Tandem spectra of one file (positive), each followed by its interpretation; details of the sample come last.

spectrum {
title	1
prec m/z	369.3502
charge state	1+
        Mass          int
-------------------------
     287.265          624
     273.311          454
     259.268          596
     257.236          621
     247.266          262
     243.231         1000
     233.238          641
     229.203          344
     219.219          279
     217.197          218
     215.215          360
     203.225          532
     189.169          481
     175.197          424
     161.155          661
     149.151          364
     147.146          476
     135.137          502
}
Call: Tentative composition C27H45+. This scan alone may not settle the call. Much of the strong signal is not assigned to this ion. Eluted at 1692 s.

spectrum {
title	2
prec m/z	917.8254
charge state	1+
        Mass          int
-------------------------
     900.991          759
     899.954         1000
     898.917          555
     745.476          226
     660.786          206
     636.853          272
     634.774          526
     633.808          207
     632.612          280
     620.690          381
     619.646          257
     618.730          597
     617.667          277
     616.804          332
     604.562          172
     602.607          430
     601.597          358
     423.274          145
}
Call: Tentative composition C57H109N2O6+. Another ion of the same compound would help confirm this. Eluted at 1692 s.

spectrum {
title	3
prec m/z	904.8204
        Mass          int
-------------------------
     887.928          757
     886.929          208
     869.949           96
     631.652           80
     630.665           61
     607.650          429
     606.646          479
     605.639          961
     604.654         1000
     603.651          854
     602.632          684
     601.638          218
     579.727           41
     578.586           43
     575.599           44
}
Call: Ion formula C57H108NO6+; adduct and structure open. The selected precursor is its M+2 isotope peak. Eluted at 1702 s.

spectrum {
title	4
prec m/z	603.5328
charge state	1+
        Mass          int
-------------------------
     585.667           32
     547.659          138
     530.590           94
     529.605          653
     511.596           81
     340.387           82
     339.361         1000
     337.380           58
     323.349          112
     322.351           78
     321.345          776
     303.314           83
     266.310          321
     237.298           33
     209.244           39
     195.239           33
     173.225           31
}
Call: Tentative composition C39H71O4+. Eluted at 1690 s.

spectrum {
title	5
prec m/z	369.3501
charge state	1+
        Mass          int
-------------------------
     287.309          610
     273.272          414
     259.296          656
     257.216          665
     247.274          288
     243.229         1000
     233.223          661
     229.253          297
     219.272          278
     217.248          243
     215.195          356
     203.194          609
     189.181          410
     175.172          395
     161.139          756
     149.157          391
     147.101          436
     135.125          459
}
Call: Tentative composition C27H45+. This scan alone may not settle the call. Much of the strong signal is not assigned to this ion. Eluted at 1702 s.

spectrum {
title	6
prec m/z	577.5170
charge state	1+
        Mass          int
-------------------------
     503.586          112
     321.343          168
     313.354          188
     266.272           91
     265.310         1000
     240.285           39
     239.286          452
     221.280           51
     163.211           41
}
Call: Ion formula C37H69O4+; adduct and structure open. This scan alone may not settle the call. Eluted at 1691 s.

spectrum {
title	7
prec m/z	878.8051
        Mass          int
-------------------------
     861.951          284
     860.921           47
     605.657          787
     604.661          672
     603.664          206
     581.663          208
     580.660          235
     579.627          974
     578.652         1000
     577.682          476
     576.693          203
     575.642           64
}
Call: Tentative composition C55H106NO6+. The selected precursor is its M+2 isotope peak. Eluted at 1700 s.

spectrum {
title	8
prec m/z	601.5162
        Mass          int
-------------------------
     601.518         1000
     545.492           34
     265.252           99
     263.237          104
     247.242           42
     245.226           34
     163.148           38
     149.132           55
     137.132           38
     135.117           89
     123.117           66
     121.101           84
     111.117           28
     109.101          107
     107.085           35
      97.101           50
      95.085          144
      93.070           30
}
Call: Ion C39H69O4+, likely [M+H-H2O]+ of C39H70O5; structure open. Eluted at 1698 s.
Fragment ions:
m/z 601.518 precursor
m/z 545.492 C36H65O3+
m/z 265.252 C18H33O+
m/z 263.237 C18H31O+
m/z 247.242 C18H31+
m/z 245.226 C18H29+
m/z 163.148 C12H19+
m/z 149.132 C11H17+
m/z 137.132 C10H17+
m/z 135.117 C10H15+
m/z 123.117 C9H15+
m/z 121.101 C9H13+
m/z 111.117 C8H15+
m/z 109.101 C8H13+
m/z 107.085 C8H11+
m/z 97.101 C7H13+
m/z 95.085 C7H11+
m/z 93.070 C7H9+

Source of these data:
MS platform: LTQ Velos ETD
This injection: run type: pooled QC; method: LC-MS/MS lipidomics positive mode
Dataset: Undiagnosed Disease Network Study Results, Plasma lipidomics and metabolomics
